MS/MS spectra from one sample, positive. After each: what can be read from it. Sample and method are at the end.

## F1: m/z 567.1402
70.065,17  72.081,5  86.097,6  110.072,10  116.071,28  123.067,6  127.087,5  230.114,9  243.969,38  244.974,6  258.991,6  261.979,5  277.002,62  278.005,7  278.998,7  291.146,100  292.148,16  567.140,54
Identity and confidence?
Small ions: 123.067 C5H7N4+, 116.071 C5H10NO2+, 86.097 C5H12N+, 70.065 C4H8N+. No confident formula. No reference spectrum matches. Retention time: 5.7 min.

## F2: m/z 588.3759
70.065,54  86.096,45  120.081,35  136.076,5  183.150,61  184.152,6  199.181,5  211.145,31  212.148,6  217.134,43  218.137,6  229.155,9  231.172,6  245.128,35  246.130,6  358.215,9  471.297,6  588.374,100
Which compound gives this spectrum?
[M+H]+ of C31H49N5O6; a weak lead is CCC(C)C(NC(=O)C1CCCN1C(=O)C(N)Cc1ccccc1)C(=O)NC(CC(C)C)C(=O)NC(C(=O)O)C(C)C or something close to it. Likely class: Polypeptides. Retention time: 5.7 min.
Candidates for C31H49N5O6 [M+H]+, with the chance of each: CCC(C)C(NC(=O)C(NC(=O)C1CCCN1C(=O)C(N)Cc1ccccc1)C(C)CC)C(=O)NC(C(=O)O)C(C)C 0.30; CCC(C)C(NC(=O)C1CCCN1C(=O)C(N)Cc1ccccc1)C(=O)NC(CC(C)C)C(=O)NC(C(=O)O)C(C)C 0.08; none of these 0.62
Peak formulas, by exact mass: m/z 70.065 C4H8N+; m/z 86.096 C5H12N+; m/z 120.081 C8H10N+; m/z 136.076 C8H10NO+; m/z 199.181 C11H23N2O+; m/z 211.145 C11H19N2O2+; m/z 217.134 C13H17N2O+; m/z 229.155 C11H21N2O3+; m/z 245.128 C14H17N2O2+; m/z 358.215 C22H30O4+•; m/z 471.297 C26H39N4O4+ (loss of C5H11NO2); m/z 588.374 C31H50N5O6+ (precursor)

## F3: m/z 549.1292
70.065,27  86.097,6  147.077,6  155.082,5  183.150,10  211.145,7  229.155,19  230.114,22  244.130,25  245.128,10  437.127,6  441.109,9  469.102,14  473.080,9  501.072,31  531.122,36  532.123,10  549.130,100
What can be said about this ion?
Small ions: 155.082 C7H11N2O2+, 147.077 C5H11N2O3+, 70.065 C4H8N+. No confident formula. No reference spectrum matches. Retention time: 5.9 min.

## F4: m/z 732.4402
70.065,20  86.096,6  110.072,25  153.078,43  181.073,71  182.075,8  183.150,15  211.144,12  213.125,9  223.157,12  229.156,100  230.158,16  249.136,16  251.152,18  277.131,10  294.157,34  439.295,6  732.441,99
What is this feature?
Ion formula probably C35H58N9O8+. Retention time: 5.9 min.
Peak formulas, by exact mass: m/z 70.065 C4H8N+; m/z 86.096 C5H12N+; m/z 110.072 C5H8N3+; m/z 153.078 C6H9N4O+; m/z 181.073 C7H9N4O2+; m/z 211.144 C11H19N2O2+; m/z 223.157 C13H21NO2+•; m/z 249.136 C14H19NO3+•; m/z 251.152 C14H21NO3+•; m/z 732.441 C35H58N9O8+ (precursor)

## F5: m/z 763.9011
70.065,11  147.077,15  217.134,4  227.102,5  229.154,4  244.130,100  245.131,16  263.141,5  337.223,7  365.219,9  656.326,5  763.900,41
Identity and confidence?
Small ions: 147.077 C5H11N2O3+, 70.065 C4H8N+. No confident formula. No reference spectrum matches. Retention time: 6.0 min.

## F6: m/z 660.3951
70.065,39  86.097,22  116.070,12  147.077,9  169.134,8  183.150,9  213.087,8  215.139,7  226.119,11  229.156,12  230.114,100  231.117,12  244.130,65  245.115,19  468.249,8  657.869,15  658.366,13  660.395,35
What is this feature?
Ion formula probably C33H58NO12+. This spectrum alone may not be enough to confirm it. Retention time: 6.1 min.
Peak formulas, by exact mass: m/z 226.119 C12H18O4+•; m/z 660.395 C33H58NO12+ (precursor)

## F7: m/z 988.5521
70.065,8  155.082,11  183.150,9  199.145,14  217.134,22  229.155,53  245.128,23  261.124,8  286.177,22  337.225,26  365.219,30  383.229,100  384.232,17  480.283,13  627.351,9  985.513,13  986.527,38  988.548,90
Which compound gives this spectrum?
Small ions: 155.082 C7H11N2O2+, 70.065 C4H8N+. No confident formula. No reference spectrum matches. Retention time: 6.1 min.

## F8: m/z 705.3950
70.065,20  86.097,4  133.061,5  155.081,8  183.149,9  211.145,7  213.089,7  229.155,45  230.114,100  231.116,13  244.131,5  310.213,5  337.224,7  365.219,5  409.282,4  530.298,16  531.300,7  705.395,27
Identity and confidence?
Small ions: 155.081 C7H11N2O2+, 70.065 C4H8N+. No confident formula. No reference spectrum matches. Retention time: 6.4 min.

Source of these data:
Sample origin: Burkholderia
Instrument: impact
Extract: solid-phase extraction
Medium: LB
Time: 24 h
Strain: Burkholderia cenocepacia J2315
Project: Burkholderia trimethoprim LB
Repository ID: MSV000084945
